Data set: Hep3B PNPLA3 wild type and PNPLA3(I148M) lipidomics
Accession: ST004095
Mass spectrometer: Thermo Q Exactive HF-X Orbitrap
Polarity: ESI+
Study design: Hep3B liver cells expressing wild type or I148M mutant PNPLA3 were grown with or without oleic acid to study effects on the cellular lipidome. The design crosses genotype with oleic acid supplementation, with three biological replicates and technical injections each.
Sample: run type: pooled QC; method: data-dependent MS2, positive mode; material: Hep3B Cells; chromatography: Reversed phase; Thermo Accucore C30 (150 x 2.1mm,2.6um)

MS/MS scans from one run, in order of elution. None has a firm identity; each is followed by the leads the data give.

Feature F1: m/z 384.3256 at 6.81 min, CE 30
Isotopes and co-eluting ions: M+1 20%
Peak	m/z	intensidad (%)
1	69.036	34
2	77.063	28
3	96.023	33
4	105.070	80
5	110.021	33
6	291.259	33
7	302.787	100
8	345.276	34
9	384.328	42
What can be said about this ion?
Best ion formula, uncertain: C26H42NO+. Some main peaks are unassigned, so the spectrum may be mixed.

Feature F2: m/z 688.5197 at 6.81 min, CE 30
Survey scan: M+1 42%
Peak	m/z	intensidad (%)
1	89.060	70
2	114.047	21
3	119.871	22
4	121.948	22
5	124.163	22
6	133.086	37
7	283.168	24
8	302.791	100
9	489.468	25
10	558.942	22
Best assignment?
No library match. No confident formula.

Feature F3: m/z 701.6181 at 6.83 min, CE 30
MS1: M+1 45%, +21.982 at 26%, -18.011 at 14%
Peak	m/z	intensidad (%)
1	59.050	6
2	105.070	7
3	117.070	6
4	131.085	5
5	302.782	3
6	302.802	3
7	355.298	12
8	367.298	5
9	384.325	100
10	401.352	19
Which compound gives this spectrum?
Best ion formula, uncertain: C44H81N2O4+. Class: Fatty Acyls.
Candidates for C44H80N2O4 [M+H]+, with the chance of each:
CCCCCCC(O)CCCCCCCCCCC(=O)NCc1cccc(CNC(=O)CCCCCCCCCCC(O)CCCCCC)c1: 0.32
other: 0.68
Fragment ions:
59.050: C3H7O+
105.070: C8H9+
117.070: C9H9+
131.085: C10H11+

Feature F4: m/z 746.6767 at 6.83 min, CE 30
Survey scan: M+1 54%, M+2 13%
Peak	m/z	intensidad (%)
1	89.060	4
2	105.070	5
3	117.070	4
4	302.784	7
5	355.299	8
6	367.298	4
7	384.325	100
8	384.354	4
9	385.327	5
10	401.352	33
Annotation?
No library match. Formula candidates: C44H93NO5P+, score 0.13.

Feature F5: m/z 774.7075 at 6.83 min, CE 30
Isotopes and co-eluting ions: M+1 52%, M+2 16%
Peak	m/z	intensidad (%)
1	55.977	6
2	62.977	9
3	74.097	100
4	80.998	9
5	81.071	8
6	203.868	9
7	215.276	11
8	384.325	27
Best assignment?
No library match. No confident formula.

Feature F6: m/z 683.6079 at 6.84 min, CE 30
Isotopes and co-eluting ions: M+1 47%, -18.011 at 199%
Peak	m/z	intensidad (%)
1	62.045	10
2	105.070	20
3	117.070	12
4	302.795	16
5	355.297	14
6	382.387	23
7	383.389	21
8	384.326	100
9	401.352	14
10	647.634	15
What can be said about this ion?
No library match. No confident formula. Neutral losses: HCl to 647.634.

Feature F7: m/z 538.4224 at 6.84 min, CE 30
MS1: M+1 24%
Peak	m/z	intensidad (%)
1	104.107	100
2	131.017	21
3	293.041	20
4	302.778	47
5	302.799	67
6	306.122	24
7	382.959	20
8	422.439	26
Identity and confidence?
A weak lead: LPC O-20:0, C28H60NO6P, [M+H]+. Some main peaks are unassigned, so the spectrum may be mixed.

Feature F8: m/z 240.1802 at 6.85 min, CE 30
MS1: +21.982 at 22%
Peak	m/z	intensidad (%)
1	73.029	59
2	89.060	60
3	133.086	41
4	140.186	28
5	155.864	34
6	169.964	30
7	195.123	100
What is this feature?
[M+NH4]+ of C10H22O5, probably 3,6,9,12-Tetraoxatetradecan-1-ol, CCOCCOCCOCCOCCO. Class: Organooxygen compounds.
Candidates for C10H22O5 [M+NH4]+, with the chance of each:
3,6,9,12-Tetraoxatetradecan-1-ol, CCOCCOCCOCCOCCO: 0.73
other: 0.27
Fragment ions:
73.029: C3H5O2+ (C7H21NO3 lost)
89.060: C4H9O2+ (C6H17NO3 lost)
195.123: C8H19O5+ (C2H7N lost)

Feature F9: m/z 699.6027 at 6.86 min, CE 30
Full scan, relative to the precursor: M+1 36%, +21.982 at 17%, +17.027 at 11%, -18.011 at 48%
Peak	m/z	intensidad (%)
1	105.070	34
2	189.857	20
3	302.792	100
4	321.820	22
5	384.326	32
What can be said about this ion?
Likely inorganic or metal-containing ion.

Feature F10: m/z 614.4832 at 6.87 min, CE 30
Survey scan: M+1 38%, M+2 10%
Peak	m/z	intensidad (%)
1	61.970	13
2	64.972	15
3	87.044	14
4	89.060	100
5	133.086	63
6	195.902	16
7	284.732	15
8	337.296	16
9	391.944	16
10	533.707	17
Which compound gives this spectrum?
Best ion formula, uncertain: C31H68NO10+.
Candidates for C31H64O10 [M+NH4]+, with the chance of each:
CCCCCCCCCCCCCOCCOCCOCCOCCOCCOCCOCCOCCOCCO: 0.22
other: 0.78
Fragment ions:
87.044: C4H7O2+
89.060: C4H9O2+
133.086: C6H13O3+

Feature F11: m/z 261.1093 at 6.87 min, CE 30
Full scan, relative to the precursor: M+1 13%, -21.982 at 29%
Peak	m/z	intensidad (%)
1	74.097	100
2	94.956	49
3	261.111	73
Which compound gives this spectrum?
Ion formula C10H22KO5+; adduct and structure open. Another ion of the same compound would help confirm this.

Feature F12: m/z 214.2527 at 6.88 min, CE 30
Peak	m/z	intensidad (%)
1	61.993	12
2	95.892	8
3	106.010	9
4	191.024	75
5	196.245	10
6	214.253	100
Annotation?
Best ion formula, uncertain: C14H32N+. The spectrum may be mixed.

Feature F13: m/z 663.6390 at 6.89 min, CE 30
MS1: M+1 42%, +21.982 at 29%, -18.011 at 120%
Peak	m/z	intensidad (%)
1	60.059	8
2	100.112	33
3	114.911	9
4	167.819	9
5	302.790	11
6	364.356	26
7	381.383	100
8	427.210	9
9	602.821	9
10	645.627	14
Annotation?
Ion formula C42H83N2O3+; adduct and structure open. Another ion of the same compound would help confirm this.

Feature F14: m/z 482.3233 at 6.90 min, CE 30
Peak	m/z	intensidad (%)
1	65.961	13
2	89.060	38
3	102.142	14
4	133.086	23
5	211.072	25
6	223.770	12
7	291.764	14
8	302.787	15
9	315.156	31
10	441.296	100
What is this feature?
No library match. No confident formula. The spectrum may be mixed.

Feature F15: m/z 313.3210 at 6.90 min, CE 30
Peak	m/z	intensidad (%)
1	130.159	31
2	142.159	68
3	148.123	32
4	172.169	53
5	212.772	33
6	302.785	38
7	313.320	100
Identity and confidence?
Best ion formula, uncertain: C19H41N2O+.
Candidates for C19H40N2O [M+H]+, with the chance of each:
CCCCCN(CCCC)C(=O)CN(CCCC)CCCC (in silico): 0.13
other: 0.87
Fragment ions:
130.159: C8H20N+ (C11H21NO lost)
142.159: C9H20N+ (C10H21NO lost)
172.169: C10H22NO+ (C9H19N lost)
313.320: precursor
